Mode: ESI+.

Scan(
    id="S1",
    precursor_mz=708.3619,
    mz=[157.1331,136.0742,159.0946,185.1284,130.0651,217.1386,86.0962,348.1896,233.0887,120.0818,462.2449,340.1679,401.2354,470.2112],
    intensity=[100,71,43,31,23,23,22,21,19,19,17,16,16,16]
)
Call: Fragments with one fitting formula: 130.0651 C9H8N+, 86.0962 C5H12N+. Possible markers: 130.0651 (indole methylene), 86.0962 (leucine or isoleucine immonium). No confident formula. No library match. Observed at 167 s.

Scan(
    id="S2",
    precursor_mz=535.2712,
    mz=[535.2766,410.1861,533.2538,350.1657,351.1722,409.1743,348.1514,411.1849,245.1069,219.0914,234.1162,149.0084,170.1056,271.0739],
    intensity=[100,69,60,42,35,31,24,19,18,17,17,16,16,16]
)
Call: No confident formula. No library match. Observed at 182 s.

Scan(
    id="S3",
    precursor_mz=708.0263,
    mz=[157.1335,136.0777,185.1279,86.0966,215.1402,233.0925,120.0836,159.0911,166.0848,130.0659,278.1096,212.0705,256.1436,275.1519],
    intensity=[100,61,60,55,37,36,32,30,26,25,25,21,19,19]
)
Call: Fragments with one fitting formula: 159.0911 C10H11N2+, 157.1335 C8H17N2O+, 130.0659 C9H8N+, 86.0966 C5H12N+. Possible markers: 159.0911 (tryptophan immonium), 130.0659 (indole methylene), 86.0966 (leucine or isoleucine immonium). No confident formula. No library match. Observed at 166 s.

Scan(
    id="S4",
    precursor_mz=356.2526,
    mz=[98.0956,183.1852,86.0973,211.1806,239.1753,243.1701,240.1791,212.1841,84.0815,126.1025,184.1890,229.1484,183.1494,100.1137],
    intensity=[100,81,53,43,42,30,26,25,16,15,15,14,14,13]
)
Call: Fragments with one fitting formula: 126.1025 C6H12N3+, 84.0815 C5H10N+. Possible markers: 84.0815 (lysine or pipecolate immonium). No confident formula. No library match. Observed at 162 s.

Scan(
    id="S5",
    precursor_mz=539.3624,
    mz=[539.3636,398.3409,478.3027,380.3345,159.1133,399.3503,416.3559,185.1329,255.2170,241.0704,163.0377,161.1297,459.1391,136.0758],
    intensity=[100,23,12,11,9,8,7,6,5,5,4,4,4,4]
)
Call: Fragments with one fitting formula: 159.1133 C7H15N2O2+, 136.0758 C8H10NO+. Possible markers: 136.0758 (tyrosine immonium). No confident formula. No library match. Observed at 164 s.

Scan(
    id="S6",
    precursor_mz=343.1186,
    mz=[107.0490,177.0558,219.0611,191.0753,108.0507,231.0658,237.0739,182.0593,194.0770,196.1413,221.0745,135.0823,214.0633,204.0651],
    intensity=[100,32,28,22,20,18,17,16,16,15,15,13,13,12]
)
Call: Best ion formula, uncertain: C19H19O6+. This scan alone may not settle the call. Observed at 164 s.

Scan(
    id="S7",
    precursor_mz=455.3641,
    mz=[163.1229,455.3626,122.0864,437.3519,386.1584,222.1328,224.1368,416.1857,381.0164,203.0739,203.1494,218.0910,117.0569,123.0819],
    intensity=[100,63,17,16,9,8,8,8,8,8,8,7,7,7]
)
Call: Best ion formula, uncertain: C29H47N2O2+. Confidence 0.53. Observed at 201 s.
Assigned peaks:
  455.3626 precursor
  437.3519 C29H45N2O+ (H2O lost)
  163.1229 C10H15N2+

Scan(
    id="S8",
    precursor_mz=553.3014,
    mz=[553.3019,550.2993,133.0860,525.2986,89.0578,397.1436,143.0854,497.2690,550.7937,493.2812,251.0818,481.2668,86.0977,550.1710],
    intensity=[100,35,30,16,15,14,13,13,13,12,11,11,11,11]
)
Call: Mass differences fit C2H4O2 to 493.2812. Fragments with one fitting formula: 143.0854 C11H11+, 133.0860 C6H13O3+. Possible markers: 133.0860 (polyethylene glycol unit). No confident formula. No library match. Observed at 163 s.

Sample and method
Organism or sample type: Homo sapiens
Mass spectrometer: maXis
Study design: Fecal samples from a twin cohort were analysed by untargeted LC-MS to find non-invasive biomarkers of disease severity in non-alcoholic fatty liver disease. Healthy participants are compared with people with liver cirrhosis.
Sample: clinical group: healthy; method: reverse phase C18, ESI positive, maXis II; material: feces; extract: methanol-water (1:1)
Dataset: twin study
Tags: fecal, NAFLD, twins
